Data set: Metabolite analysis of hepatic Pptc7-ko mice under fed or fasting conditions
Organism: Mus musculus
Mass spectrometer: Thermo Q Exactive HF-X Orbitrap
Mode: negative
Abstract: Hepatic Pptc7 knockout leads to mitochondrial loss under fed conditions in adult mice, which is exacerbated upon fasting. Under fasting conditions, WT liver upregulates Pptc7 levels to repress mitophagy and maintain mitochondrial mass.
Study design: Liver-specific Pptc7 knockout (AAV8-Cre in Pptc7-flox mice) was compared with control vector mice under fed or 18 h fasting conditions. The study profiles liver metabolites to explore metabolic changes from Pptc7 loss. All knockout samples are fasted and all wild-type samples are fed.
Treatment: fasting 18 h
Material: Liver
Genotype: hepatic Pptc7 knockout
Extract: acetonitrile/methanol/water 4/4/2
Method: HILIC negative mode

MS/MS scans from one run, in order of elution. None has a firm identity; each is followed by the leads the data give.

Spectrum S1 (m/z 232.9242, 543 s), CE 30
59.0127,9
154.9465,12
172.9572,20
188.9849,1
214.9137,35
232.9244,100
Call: Likely inorganic or metal-containing ion. Estimated probability 0.80.

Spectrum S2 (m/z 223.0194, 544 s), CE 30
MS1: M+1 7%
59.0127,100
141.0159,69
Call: Probably not a sample metabolite as such: salt cluster ion, C6H9O6Na2-. Estimated probability 0.97.

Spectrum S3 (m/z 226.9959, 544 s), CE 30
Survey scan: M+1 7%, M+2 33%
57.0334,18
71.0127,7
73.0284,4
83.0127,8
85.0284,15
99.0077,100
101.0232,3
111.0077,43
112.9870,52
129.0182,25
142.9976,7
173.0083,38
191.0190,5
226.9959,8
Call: Ion C6H8ClO7-, likely [M-H]- of C6H9ClO7; structure open. Estimated probability 0.81.
Possible structures (probability): 0.08 O=C1OC(C(O)CO)C2(O)OC12O as [M+Cl]-; 0.07 5-[(1S)-1,2-dihydroxyethyl]-4-hydroperoxyoxolane-2,3-dione, O=C1OC(C(O)CO)C(OO)C1=O as [M+Cl]-; 0.06 5-[(1S)-1,2-dihydroxyethyl]-3,3-dihydroxyoxolane-2,4-dione, O=C1OC(C(O)CO)C(=O)C1(O)O as [M+Cl]-; 0.04 O=C(O)C(O)C(O)C(Cl)C(O)C(=O)O as [M-H]- (in silico); 0.75 not listed

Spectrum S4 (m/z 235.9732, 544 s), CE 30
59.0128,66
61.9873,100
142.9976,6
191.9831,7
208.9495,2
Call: Probably not a sample metabolite as such: salt cluster ion, C4H8NO6PK-. Estimated probability 0.97. The spectrum may be mixed.

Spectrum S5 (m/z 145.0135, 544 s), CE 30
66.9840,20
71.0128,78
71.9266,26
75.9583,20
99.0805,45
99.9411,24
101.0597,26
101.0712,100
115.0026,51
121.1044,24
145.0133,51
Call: Losses from the precursor: CH2O to 115.0026, C2H2O3 to 71.0128. Best ion formula, uncertain: C5H5O5-. The spectrum may be mixed.

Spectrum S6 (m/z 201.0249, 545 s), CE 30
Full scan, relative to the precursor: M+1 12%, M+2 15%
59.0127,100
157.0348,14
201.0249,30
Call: Losses from the precursor: CO2 to 157.0348. No confident formula. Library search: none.

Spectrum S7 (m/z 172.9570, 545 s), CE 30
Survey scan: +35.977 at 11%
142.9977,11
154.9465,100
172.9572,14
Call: Likely inorganic or metal-containing ion. Estimated probability 0.80.

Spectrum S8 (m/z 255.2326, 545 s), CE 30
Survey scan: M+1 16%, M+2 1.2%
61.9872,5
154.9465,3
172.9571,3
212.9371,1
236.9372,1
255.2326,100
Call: The ion is C16H31O2-.

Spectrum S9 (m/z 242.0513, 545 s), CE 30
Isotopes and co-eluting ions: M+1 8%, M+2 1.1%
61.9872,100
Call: Losses from the precursor: C6H12O6 to 61.9872. Best ion formula, uncertain: C6H12NO9-. This scan alone may not settle the call. Estimated probability 0.72.

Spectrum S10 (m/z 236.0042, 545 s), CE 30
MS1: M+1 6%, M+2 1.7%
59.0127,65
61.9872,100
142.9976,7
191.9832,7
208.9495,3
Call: Ranked ion formulas (unconfirmed): C6H6NO9- 0.74; C7H10NO4S2- 0.25. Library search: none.

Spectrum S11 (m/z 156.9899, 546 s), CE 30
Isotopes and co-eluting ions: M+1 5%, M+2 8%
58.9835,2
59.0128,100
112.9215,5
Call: Losses from the precursor: H3PO4 to 59.0128. No confident formula. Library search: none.

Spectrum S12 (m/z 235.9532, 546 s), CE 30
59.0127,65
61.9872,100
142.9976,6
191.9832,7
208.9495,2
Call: Likely inorganic or metal-containing ion. This scan alone may not settle the call. Estimated probability 0.78. The spectrum may be mixed.

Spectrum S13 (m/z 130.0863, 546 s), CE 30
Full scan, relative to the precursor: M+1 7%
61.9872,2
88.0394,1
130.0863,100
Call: Losses from the precursor: C3H6 to 88.0394. The ion is C6H12NO2-. This scan alone may not settle the call.

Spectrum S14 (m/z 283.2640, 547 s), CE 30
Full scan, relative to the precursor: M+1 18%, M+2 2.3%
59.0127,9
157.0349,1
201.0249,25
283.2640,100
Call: Best ion formula, uncertain: C18H35O2-.

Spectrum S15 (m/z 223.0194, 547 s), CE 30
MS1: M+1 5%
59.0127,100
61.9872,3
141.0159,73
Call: Probably not a sample metabolite as such: salt cluster ion, C6H9O6Na2-. Estimated probability 0.97.
